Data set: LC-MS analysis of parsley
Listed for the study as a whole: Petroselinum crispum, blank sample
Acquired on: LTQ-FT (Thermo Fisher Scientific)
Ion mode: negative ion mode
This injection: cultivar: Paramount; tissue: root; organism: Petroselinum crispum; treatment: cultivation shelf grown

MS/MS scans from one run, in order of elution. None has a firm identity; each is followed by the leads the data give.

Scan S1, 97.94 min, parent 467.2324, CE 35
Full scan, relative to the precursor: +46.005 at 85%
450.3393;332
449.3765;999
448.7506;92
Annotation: Best ion formula, uncertain: C21H39O9S-. Much of the strong signal is not assigned to this ion.

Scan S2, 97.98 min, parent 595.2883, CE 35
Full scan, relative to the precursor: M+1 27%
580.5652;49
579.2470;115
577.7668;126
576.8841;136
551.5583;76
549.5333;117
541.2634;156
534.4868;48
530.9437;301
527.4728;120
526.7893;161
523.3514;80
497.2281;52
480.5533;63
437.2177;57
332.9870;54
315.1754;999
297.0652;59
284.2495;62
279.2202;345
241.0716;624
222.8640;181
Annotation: Best ion formula, uncertain: C27H48O12P-.

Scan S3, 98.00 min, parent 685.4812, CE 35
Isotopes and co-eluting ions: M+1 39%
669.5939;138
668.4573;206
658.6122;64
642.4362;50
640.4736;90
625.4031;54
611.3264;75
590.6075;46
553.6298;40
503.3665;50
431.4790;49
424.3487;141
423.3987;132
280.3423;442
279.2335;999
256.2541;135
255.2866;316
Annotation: Probably PA 35:2, C38H71O8P, as [M-H]-. Estimated probability 0.74.
Peak assignments: m/z 279.2335 C18H31O2-; m/z 423.3987 C31H51-

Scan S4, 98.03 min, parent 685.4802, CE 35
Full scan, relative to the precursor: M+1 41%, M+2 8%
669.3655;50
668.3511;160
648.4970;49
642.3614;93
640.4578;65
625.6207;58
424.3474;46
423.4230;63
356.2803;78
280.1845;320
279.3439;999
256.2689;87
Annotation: Best ion formula, uncertain: C38H70O8P-. This scan alone may not settle the call. Much of the strong signal is not assigned to this ion.

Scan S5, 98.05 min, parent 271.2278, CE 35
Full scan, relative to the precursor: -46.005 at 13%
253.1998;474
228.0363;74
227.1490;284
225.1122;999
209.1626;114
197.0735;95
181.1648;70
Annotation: Best ion formula, uncertain: C16H31O3-. Much of the strong signal is not assigned to this ion.

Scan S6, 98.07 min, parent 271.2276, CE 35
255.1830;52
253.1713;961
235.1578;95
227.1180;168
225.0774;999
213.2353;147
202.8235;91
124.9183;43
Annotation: Best ion formula, uncertain: C16H31O3-. Much of the strong signal is not assigned to this ion.

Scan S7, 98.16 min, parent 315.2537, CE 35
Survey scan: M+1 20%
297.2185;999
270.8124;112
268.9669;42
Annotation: Best ion formula, uncertain: C18H35O4-. Much of the strong signal is not assigned to this ion.

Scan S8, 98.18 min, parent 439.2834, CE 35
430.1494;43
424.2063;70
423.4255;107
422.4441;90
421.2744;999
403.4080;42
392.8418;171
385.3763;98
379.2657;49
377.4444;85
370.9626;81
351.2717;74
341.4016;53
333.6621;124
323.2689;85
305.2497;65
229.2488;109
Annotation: Mass differences fit H2O to 421.2744. Ranked ion formulas (unconfirmed): C21H44O7P-, score 0.56; C28H39O4-, score 0.21; C22H44ClO6-, score 0.14. Assuming C21H44O7P-: assigned ions: 421.2744 C21H42O6P-, 305.2497 C20H33O2-. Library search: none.

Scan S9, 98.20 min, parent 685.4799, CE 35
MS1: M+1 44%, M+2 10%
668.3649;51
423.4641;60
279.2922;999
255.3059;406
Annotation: Best ion formula, uncertain: C38H70O8P-. This scan alone may not settle the call. Much of the strong signal is not assigned to this ion.

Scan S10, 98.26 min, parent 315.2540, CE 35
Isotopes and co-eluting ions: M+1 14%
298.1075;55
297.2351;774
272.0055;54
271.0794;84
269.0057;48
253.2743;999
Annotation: Best ion formula, uncertain: C18H35O4-. Much of the strong signal is not assigned to this ion.

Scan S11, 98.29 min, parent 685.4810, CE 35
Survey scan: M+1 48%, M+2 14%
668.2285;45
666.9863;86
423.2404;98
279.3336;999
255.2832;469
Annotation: Best ion formula, uncertain: C38H70O8P-. This scan alone may not settle the call. Much of the strong signal is not assigned to this ion.

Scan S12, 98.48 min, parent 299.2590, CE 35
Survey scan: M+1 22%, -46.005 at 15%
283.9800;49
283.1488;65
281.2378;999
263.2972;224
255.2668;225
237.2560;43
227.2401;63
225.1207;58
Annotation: Best ion formula, uncertain: C18H35O3-. Much of the strong signal is not assigned to this ion.

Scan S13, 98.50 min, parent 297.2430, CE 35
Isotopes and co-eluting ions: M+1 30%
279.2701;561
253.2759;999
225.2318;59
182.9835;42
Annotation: Best ion formula, uncertain: C18H33O3-. Much of the strong signal is not assigned to this ion.

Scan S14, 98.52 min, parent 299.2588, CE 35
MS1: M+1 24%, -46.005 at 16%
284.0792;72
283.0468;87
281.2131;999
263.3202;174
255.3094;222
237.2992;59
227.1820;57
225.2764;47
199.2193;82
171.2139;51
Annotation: Best ion formula, uncertain: C18H35O3-. Much of the strong signal is not assigned to this ion.

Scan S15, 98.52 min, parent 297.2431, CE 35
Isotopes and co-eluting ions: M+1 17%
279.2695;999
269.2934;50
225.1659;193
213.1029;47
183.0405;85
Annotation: Best ion formula, uncertain: C18H33O3-. This scan alone may not settle the call. Much of the strong signal is not assigned to this ion.

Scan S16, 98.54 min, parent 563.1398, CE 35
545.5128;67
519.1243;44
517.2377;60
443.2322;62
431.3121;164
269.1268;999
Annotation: Composition C26H27O14-; not identified further. This scan alone may not settle the call. The spectrum may be mixed.

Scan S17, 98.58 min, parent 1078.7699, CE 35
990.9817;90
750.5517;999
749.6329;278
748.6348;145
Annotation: Tentatively the lipid PS 53:5 (C59H106NO10P, [M+CH3COO]-). Estimated probability 0.55.
Peak assignments: m/z 750.5517 C43H76NO9-

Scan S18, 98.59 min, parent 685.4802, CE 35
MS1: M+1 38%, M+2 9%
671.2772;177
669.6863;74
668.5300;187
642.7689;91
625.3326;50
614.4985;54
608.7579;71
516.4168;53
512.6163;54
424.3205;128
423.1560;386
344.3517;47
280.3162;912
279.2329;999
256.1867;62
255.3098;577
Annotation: Probably PA 35:2, C38H71O8P, as [M-H]-.

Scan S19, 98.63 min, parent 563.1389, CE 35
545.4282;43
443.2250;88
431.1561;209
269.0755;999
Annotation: Composition C26H27O14-; not identified further. This scan alone may not settle the call. Much of the strong signal is not assigned to this ion. The spectrum may be mixed.

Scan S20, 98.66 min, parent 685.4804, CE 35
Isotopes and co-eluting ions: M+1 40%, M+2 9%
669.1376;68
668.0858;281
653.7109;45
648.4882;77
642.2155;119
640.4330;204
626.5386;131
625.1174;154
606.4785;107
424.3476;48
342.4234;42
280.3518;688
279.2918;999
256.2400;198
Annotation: Composition C38H70O8P-; not identified further. This scan alone may not settle the call. Much of the strong signal is not assigned to this ion.

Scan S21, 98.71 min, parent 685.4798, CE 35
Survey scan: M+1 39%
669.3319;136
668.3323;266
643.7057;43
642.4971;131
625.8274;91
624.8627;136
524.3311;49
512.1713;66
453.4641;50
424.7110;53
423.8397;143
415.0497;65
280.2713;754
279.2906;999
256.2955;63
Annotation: Composition C38H70O8P-; not identified further. This scan alone may not settle the call. Much of the strong signal is not assigned to this ion.

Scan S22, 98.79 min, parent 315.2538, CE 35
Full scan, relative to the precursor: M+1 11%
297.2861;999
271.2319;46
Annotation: Best ion formula, uncertain: C18H35O4-. Much of the strong signal is not assigned to this ion.
